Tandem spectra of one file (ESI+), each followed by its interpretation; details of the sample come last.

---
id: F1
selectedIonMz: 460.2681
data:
  119.0870: 26
  133.0647: 783  # C9H9O+
  135.0817: 66
  141.0909: 48  # C8H13O2+
  159.1169: 23
  177.1270: 51  # C12H17O+
  187.1093: 32
  231.1008: 143  # C14H15O3+
  233.1177: 167  # C14H17O3+
  249.1119: 999  # C14H17O4+
  275.1662: 30
  291.1570: 172  # C17H23O4+
  309.1699: 254  # C17H25O5+
  383.1817: 28
  415.2101: 26
  419.1814: 80
  425.2310: 111  # C26H33O5+ (H2O + NH3 lost)
  460.2665: 119  # precursor
Result: Likely formula C26H34O6 ([M+NH4]+, ion C26H38NO6+). Confidence 0.82. RT 1.3 min.

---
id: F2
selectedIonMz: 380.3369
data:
  89.0606: 143
  133.0856: 188
  151.0965: 40  # C6H15O4+
  177.1106: 53
  195.1224: 999  # C8H19O5+
  319.1937: 43
  320.1971: 143
  363.3103: 569  # C20H43O5+ (NH3 lost)
  380.3365: 277  # precursor
Result: Likely 3,6,9,12-Tetraoxatetracosan-1-ol, CCCCCCCCCCCCOCCOCCOCCOCCO or a close isomer (C20H42O5, [M+NH4]+). Class: Organooxygen compounds. Confidence 0.79. RT 1.8 min.
Possible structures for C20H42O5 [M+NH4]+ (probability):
- 3,6,9,12-Tetraoxatetracosan-1-ol, CCCCCCCCCCCCOCCOCCOCCOCCO 79%
- 2-[2-[2-[2-(3-methylundecoxy)ethoxy]ethoxy]ethoxy]ethanol, CCCCCCCCC(C)CCOCCOCCOCCOCCO 4%
- something else 17%

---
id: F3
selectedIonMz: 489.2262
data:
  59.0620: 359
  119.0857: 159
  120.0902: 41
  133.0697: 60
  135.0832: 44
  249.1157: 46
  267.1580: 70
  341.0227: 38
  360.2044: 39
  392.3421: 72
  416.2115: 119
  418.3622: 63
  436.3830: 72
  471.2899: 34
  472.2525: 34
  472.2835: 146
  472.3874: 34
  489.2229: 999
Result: Small ions: 119.0857 C9H11+. RT 1.4 min.

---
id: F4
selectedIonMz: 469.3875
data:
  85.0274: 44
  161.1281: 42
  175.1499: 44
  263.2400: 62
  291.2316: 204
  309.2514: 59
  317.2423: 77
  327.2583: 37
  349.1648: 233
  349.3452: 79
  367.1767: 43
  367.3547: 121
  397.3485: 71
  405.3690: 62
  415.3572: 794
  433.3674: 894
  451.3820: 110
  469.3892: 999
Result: Tentative formulas, best first: C28H53O5+ (47% of fragment height). Top candidate: [M+H]+ of C28H52O5. Under C28H53O5+: main product ions: 433.3674 C28H49O3+, 415.3572 C28H47O2+, 397.3485 C28H45O+, 367.3547 C24H47O2+, 349.3452 C24H45O+, 85.0274 C4H5O2+. Mass differences fit 2 H2O to 433.3674, 3 H2O to 415.3572. RT 1.4 min.

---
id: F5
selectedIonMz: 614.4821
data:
  89.0605: 43  # C4H9O2+
  133.0859: 109  # C6H13O3+
  177.1122: 63  # C8H17O4+
  221.1385: 21  # C10H21O5+
  265.1636: 11
  309.1907: 9
  327.2027: 14
  371.2281: 22  # C16H35O9+
  415.2542: 377  # C18H39O10+
  597.4569: 46  # C31H65O10+ (NH3 lost)
  614.4818: 999  # precursor
Result: Likely formula C31H64O10 ([M+NH4]+, ion C31H68NO10+). Confidence 0.85. RT 1.9 min.
Possible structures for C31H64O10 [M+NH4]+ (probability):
- CCCCCCCCCCCCCOCCOCCOCCOCCOCCOCCOCCOCCOCCO 5%
- CCCCCCCC(CCCCC)OCCOCCOCCOCCOCCOCCOCCOCCOCCO 5%
- CCCCCCCCCCCC(C)OCCOCCOCCOCCOCCOCCOCCOCCOCCO (in silico) 3%
- something else 87%

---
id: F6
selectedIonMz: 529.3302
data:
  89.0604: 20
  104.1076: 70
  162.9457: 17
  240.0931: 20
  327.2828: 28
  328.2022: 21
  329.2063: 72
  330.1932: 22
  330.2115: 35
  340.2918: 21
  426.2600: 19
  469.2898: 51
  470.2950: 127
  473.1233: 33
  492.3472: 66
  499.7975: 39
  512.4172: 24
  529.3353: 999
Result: Small ions: 104.1076 C5H14NO+, 89.0604 C4H9O2+. Possible markers: 104.1076 (choline), 89.0604 (polyethylene glycol unit). RT 2.0 min.

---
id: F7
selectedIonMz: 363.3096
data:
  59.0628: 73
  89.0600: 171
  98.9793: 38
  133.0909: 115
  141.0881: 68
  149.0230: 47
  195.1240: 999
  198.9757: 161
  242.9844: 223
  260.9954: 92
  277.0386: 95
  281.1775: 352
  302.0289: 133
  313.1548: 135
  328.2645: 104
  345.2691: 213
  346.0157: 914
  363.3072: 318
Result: Likely formula C20H42O5 ([M+H]+, ion C20H43O5+). RT 1.7 min.

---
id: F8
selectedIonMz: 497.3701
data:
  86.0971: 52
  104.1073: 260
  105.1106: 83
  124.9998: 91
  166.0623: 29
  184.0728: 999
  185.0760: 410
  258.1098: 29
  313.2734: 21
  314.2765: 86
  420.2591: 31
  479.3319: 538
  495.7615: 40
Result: Small ions: 104.1073 C5H14NO+, 86.0971 C5H12N+. Possible markers: 104.1073 (choline). RT 1.8 min.

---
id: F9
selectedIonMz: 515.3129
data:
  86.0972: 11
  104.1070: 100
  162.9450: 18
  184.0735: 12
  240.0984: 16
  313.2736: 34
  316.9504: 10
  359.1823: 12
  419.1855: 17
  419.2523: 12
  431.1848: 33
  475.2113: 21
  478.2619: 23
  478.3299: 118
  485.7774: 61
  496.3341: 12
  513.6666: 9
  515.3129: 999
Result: Small ions: 104.1070 C5H14NO+, 86.0972 C5H12N+. Possible markers: 104.1070 (choline). RT 1.7 min.

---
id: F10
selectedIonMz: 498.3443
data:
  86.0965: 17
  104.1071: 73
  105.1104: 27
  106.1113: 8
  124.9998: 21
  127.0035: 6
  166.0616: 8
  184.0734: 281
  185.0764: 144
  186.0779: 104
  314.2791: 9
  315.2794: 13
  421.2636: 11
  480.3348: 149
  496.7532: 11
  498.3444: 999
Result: Ion formula probably C24H51NO7P+. The selected precursor is its M+2 isotope peak. RT 1.7 min.

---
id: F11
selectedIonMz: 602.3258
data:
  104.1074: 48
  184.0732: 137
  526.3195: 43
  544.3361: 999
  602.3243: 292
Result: Tentative formulas, best first: C40H44NO4+ (90% of fragment height). RT 1.4 min.

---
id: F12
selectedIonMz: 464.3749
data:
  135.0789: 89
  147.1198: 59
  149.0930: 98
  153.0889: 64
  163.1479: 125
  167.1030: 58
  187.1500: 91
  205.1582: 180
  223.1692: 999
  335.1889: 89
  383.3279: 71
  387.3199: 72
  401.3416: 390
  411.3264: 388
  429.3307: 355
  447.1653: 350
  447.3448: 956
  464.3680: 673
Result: Tentative formulas, best first: C28H50NO4+ (54% of fragment height). Under C28H50NO4+: fragment formulas: 447.3448 C28H47O4+, 411.3264 C28H43O2+, 401.3416 C27H45O2+, 383.3279 C27H43O+, 223.1692 C14H23O2+, 205.1582 C14H21O+, 163.1479 C12H19+. RT 1.6 min.

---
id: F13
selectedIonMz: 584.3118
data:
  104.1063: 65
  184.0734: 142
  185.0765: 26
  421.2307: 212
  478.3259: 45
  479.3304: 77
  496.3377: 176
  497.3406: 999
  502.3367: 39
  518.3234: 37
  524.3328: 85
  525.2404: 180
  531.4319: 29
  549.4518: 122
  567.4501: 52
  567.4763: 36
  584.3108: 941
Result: Mass differences fit C3H9N to 525.2404. Small ions: 104.1063 C5H14NO+. RT 1.6 min.

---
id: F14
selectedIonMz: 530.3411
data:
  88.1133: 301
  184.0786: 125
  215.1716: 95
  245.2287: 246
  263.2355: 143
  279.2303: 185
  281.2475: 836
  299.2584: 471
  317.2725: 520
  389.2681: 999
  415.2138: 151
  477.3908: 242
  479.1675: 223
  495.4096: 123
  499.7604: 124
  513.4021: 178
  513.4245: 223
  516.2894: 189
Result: Unassigned. RT 1.3 min.

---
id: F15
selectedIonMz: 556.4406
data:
  89.0599: 56  # C4H9O2+
  133.0858: 123  # C6H13O3+
  177.1112: 70  # C8H17O4+
  221.1380: 22  # C10H21O5+
  265.1642: 14
  283.1759: 18
  327.2018: 23  # C14H31O8+
  371.2275: 456  # C16H35O9+
  391.3569: 10
  485.3983: 10
  498.3432: 29
  503.4097: 44
  521.4169: 136
  539.4177: 112  # C28H59O9+ (NH3 lost)
  556.4395: 999  # precursor
Result: [M+NH4]+ of C28H58O9; a weak lead is Octaethylene glycol monododecyl ether, CCCCCCCCCCCCOCCOCCOCCOCCOCCOCCOCCOCCO or something close to it. Class: Organooxygen compounds. Confidence 0.60. RT 1.6 min.
Possible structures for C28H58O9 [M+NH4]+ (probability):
- Octaethylene glycol monododecyl ether, CCCCCCCCCCCCOCCOCCOCCOCCOCCOCCOCCOCCO 60%
- CCCCCCCCCCC(C)OCCOCCOCCOCCOCCOCCOCCOCCO (in silico) 3%
- something else 37%

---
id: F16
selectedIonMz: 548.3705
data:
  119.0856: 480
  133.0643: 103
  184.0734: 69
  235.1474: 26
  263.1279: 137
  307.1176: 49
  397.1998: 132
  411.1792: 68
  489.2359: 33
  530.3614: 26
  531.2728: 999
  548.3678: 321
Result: Composition C28H55NO7P+; not identified further. RT 2.1 min.

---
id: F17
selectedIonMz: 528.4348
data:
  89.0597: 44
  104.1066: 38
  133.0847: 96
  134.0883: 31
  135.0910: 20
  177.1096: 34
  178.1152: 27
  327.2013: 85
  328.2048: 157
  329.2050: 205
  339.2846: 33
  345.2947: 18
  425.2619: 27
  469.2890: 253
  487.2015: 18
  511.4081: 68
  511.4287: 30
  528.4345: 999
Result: Mass differences fit NH3 to 511.4081. Small ions: 135.0910 C8H11N2+, 104.1066 C5H14NO+, 89.0597 C4H9O2+. Possible markers: 104.1066 (choline), 89.0597 (polyethylene glycol unit). RT 2.0 min.

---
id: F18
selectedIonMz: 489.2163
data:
  147.0209: 163  # C5H8O3P+
  147.1187: 21
  175.0150: 42  # C6H8O4P+
  223.0529: 23
  241.0609: 24
  244.9994: 25
  321.0301: 447  # C11H15O7P2+
  335.1779: 20
  377.0900: 999  # C15H23O7P2+
  433.1537: 993  # C19H31O7P2+ (C4H8 lost)
  489.2148: 667  # precursor
Result: Ion formula probably C23H39O7P2+. Another ion of the same compound would help confirm this. Confidence 0.80. RT 2.1 min.

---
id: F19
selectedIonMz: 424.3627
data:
  89.0600: 150
  133.0853: 271
  151.0964: 26
  177.1116: 68
  195.1210: 30
  239.1484: 999  # C10H23O6+
  407.3365: 440  # C22H47O6+ (NH3 lost)
  424.3611: 773  # precursor
Result: Likely Laureth-5, CCCCCCCCCCCCOCCOCCOCCOCCOCCO or a close isomer (C22H46O6, [M+NH4]+). Class: Organooxygen compounds. Confidence 0.78. RT 1.8 min.
Possible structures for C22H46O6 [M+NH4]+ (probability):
- Laureth-5, CCCCCCCCCCCCOCCOCCOCCOCCOCCO 78%
- CCCCCCCCCCC(C)OCCOCCOCCOCCOCCO 4%
- something else 18%

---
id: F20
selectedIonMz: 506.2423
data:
  147.0202: 94  # C5H8O3P+
  175.0144: 21
  215.1430: 25
  223.0514: 43  # C11H12O3P+
  241.0626: 23
  271.2041: 44  # C19H27O+
  279.1140: 64  # C15H20O3P+
  321.0288: 389  # C11H15O7P2+
  335.1772: 122  # C19H28O3P+
  377.0915: 931  # C15H23O7P2+
  433.1538: 999  # C19H31O7P2+ (C4H11N lost)
  489.2165: 765  # C23H39O7P2+ (NH3 lost)
  506.2428: 180  # precursor
Result: Likely formula C23H38O7P2 ([M+NH4]+, ion C23H42NO7P2+). Confidence 0.81. RT 2.1 min.
Possible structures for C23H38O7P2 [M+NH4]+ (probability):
- CC(C)(C)c1cc(C(C)(C)C)c(OP2OCC3(CO2)COP(=O)(O)OC3)c(C(C)(C)C)c1 (in silico) 18%
- something else 82%

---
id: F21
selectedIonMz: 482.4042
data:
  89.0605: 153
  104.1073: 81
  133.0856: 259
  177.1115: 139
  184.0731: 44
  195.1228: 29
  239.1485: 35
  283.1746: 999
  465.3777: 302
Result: Mass differences fit NH3 to 465.3777. Small ions: 104.1073 C5H14NO+, 89.0605 C4H9O2+. Possible markers: 89.0605 (polyethylene glycol unit). RT 2.1 min.

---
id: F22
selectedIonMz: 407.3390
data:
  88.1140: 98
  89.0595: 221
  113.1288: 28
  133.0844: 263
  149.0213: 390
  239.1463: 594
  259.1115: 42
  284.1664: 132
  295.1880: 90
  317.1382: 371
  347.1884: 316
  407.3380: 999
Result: Ion formula probably C22H47O6+. A better scan would help confirm this. RT 1.7 min.

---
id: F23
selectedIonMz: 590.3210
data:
  86.0975: 11
  104.1088: 36
  133.0862: 19
  146.9805: 13
  247.2034: 13
  291.2363: 16
  335.2546: 17
  385.2729: 12
  407.2589: 29  # C27H35O3+
  447.2527: 17
  487.2153: 25
  531.2484: 452  # C27H41NaO7P+ (C3H9N lost)
  573.3951: 91
  590.3196: 999  # precursor
Result: Likely the lipid LPC 22:6 (C30H50NO7P, [M+Na]+). Confidence 0.74. RT 1.3 min.

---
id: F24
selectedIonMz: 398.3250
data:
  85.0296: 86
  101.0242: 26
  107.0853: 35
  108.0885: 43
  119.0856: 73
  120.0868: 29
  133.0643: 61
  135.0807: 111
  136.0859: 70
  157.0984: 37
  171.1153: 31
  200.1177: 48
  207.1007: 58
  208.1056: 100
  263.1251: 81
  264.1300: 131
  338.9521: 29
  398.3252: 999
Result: Ion formula probably C23H44NO4+. RT 1.3 min.

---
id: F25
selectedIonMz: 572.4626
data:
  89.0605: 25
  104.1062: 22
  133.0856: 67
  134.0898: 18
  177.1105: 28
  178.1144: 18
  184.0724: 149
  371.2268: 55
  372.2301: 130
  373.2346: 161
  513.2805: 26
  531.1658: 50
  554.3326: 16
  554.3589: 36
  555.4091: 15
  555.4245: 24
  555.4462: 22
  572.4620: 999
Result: Small ions: 104.1062 C5H14NO+, 89.0605 C4H9O2+. Possible markers: 89.0605 (polyethylene glycol unit). RT 2.0 min.

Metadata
Run type: pooled QC
Method: positive mode
Project: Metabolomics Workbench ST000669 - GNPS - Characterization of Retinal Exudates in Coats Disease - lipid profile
Tags: Metabolomics Workbench, ST000669, MS analysis
